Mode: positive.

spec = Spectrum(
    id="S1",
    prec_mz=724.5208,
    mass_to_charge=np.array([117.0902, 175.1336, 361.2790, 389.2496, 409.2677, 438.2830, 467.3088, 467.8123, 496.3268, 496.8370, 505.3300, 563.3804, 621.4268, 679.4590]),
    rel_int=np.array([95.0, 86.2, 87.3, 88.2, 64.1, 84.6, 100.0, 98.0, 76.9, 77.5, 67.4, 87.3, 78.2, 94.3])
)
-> Ion formula probably C41H75NO7P+. This scan alone may not settle the call. Confidence 0.51. Eluted at 591 s.

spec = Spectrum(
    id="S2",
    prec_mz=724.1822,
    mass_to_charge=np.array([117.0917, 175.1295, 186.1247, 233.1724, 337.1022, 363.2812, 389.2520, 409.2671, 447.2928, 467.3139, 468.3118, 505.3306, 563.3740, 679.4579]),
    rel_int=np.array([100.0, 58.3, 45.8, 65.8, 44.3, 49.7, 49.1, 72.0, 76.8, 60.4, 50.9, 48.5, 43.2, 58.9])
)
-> No annotation. Eluted at 593 s.

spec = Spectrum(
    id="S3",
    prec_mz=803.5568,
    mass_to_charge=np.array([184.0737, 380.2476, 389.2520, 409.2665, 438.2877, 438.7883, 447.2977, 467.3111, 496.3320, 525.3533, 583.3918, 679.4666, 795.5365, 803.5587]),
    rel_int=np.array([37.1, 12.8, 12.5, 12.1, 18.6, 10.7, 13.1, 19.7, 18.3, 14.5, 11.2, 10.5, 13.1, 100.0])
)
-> No annotation. Eluted at 575 s.

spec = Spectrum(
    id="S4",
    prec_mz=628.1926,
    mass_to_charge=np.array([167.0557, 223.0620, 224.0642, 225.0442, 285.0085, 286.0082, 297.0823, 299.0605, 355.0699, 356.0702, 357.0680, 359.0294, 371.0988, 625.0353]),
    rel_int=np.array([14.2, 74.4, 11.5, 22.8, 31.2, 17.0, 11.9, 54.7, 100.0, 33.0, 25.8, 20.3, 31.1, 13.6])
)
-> Likely siloxane background ion. Confidence 0.95. Eluted at 544 s.

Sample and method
Organism or sample type: Homo sapiens
Acquired on: maXis
Preparation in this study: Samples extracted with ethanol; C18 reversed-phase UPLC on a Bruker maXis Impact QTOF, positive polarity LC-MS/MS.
Clinical group: healthy late preterm infant
Method: C18 RP-UPLC maXis Impact positive mode
Material: oral cavity swab
MassIVE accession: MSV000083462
